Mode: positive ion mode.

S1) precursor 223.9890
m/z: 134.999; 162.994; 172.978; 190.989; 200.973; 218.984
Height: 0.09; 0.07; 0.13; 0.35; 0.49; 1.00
Reads as metal adduct ion. Estimated probability 0.58.

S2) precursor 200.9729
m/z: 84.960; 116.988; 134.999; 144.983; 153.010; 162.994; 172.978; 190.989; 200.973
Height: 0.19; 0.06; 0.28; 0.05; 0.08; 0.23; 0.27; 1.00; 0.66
Reads as calcium adduct ion (CaC8H3NO3+). Estimated probability 0.93.

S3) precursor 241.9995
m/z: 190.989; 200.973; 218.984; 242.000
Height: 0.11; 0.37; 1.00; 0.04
Reads as inorganic or metal-containing ion. Estimated probability 0.80.

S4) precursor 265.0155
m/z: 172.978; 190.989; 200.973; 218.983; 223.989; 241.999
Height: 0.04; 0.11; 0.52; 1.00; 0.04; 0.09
Reads as metal adduct ion. Estimated probability 0.66.

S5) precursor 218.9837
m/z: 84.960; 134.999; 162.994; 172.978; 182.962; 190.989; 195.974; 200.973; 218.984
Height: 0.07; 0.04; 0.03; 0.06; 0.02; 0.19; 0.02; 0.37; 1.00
Tentative composition C7H4N2NaO3S+. The call may need more than this one scan. Estimated probability 0.69.
Assigned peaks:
m/z 134.999 C4H4N2NaS+ loss of C3O3
m/z 162.994 C5H4N2NaOS+ loss of C2O2
m/z 190.989 C6H4N2NaO2S+ loss of CO
m/z 218.984 precursor

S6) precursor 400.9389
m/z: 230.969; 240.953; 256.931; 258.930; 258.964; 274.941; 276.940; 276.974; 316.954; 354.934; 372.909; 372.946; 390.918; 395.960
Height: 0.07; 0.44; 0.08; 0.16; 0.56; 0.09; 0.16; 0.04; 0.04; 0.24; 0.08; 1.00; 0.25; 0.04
Reads as inorganic or metal-containing ion. Estimated probability 0.80.

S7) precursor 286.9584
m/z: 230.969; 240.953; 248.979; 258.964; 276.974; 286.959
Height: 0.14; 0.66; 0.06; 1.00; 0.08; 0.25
Reads as inorganic or metal-containing ion. Estimated probability 0.80.

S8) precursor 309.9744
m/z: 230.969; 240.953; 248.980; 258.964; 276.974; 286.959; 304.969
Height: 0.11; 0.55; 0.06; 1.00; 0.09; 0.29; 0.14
Reads as inorganic or metal-containing ion. Estimated probability 0.80.

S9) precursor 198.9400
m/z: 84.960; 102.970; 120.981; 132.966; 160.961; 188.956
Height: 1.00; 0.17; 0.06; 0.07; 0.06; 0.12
Reads as inorganic or metal-containing ion. Estimated probability 0.80.

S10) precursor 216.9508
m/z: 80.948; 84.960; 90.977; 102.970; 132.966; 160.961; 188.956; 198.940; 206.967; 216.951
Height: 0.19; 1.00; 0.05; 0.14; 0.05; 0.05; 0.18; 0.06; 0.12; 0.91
Reads as inorganic or metal-containing ion. Estimated probability 0.80.

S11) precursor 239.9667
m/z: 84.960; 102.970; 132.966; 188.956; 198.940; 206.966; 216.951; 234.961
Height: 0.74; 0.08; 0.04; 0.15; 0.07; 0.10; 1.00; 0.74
Reads as inorganic or metal-containing ion. Estimated probability 0.80.

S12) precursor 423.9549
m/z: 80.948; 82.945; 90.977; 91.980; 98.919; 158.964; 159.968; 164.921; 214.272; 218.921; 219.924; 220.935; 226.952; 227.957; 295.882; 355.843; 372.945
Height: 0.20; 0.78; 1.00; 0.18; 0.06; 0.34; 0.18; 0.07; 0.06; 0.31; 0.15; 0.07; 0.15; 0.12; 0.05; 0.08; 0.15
Reads as inorganic or metal-containing ion. Estimated probability 0.80.

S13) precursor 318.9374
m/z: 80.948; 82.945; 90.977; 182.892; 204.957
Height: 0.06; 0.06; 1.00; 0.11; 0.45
Reads as inorganic or metal-containing ion. Estimated probability 0.80.

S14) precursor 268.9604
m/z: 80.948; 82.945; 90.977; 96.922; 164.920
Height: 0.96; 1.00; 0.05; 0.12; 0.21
Reads as inorganic or metal-containing ion. Estimated probability 0.80.

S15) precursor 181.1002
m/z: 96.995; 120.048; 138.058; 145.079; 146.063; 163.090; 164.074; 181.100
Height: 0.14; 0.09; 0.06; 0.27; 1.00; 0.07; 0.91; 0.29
Likely formula C6H16N2O2S ([M+H]+, ion C6H17N2O2S+). Estimated probability 0.77.
Assigned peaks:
m/z 120.048 C4H10NOS+ loss of C2H7NO
m/z 138.058 C4H12NO2S+ loss of C2H5N
m/z 145.079 C6H13N2S+ loss of 2 H2O
m/z 146.063 C6H12NOS+ loss of H2O + NH3
m/z 163.090 C6H15N2OS+ loss of H2O
m/z 164.074 C6H14NO2S+ loss of NH3
m/z 181.100 precursor

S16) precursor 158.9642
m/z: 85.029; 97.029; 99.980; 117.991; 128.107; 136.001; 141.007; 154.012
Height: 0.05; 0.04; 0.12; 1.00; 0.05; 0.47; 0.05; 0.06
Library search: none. No formula scored well.

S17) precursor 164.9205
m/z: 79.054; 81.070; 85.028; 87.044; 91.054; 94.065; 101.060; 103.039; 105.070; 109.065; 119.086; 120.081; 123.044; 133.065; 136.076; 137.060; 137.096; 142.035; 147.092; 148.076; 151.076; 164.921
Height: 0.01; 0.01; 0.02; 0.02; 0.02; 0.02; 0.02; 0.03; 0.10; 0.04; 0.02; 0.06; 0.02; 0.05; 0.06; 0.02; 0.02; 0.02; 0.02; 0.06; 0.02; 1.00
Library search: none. No formula scored well.

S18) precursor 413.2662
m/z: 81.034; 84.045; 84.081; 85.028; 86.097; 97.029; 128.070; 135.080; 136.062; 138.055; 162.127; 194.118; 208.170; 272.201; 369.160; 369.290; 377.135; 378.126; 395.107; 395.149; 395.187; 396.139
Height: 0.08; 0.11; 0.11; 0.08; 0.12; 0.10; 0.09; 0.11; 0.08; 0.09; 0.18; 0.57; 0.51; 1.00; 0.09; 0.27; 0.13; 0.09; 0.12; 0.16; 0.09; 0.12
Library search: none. Formula candidates: C22H33N6O2+, score 0.12. Low-mass fragments fit 162.127 C11H16N+, 138.055 C7H8NO2+, 136.062 C5H6N5+, 135.080 C9H11O+, 128.070 C6H10NO2+, 97.029 C5H5O2+, 86.097 C5H12N+, 85.028 C4H5O2+, 84.081 C5H10N+, 84.045 C4H6NO+, 81.034 C5H5O+.

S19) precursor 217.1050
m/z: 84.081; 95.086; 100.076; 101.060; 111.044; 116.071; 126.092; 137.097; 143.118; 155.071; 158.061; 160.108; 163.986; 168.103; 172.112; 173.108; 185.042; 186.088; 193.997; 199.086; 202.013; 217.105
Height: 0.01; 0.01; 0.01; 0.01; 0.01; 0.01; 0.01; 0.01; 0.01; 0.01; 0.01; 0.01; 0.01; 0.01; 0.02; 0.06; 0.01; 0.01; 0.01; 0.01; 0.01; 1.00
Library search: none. No formula scored well. Low-mass fragments fit 160.108 C6H14N3O2+, 143.118 C7H15N2O+, 126.092 C7H12NO+, 100.076 C5H10NO+, 84.081 C5H10N+.

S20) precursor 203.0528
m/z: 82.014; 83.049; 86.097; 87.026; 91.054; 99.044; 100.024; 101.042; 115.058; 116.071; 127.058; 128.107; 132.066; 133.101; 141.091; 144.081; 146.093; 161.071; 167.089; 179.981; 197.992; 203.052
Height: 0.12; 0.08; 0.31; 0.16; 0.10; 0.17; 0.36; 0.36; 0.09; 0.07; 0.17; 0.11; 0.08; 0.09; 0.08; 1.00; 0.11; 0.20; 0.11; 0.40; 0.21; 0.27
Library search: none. No formula scored well. Low-mass fragments fit 91.054 C7H7+.

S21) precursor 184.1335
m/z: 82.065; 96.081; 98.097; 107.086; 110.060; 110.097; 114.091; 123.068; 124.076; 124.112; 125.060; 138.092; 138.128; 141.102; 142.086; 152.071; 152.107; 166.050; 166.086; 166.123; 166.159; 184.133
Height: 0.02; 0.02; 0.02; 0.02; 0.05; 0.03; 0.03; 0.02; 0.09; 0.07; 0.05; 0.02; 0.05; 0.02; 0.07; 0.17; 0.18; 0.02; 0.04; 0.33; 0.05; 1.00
Likely formula C10H17NO2 ([M+H]+, ion C10H18NO2+). Estimated probability 0.84.
Assigned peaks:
m/z 82.065 C5H8N+ loss of C5H10O2
m/z 96.081 C6H10N+ loss of C4H8O2
m/z 98.097 C6H12N+ loss of C4H6O2
m/z 107.086 C8H11+ loss of C2H7NO2
m/z 110.060 C6H8NO+ loss of C4H10O
m/z 110.097 C7H12N+ loss of C3H6O2
m/z 114.091 C6H12NO+ loss of C4H6O
m/z 124.076 C7H10NO+ loss of C3H8O
m/z 124.112 C8H14N+ loss of C2H4O2
m/z 125.060 C7H9O2+ loss of C3H9N
m/z 138.092 C8H12NO+ loss of C2H6O
m/z 138.128 C9H16N+ loss of CH2O2
m/z 142.086 C7H12NO2+ loss of C3H6
m/z 152.107 C9H14NO+ loss of CH4O
m/z 166.123 C10H16NO+ loss of H2O
m/z 184.133 precursor

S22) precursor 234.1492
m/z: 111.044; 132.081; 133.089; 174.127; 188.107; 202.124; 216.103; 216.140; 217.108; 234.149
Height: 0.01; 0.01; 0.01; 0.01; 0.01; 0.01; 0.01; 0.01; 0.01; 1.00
The ion is C14H20NO2+. Estimated probability 0.94.
Assigned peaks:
m/z 111.044 C6H7O2+ loss of C8H13N
m/z 132.081 C9H10N+ loss of C5H10O2
m/z 174.127 C12H16N+ loss of C2H4O2
m/z 188.107 C12H14NO+ loss of C2H6O
m/z 202.124 C13H16NO+ loss of CH4O
m/z 234.149 precursor

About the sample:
Source given for the study: Ocean Environmental Samples
MS platform: Q Exactive
Method: Q Exactive
Title: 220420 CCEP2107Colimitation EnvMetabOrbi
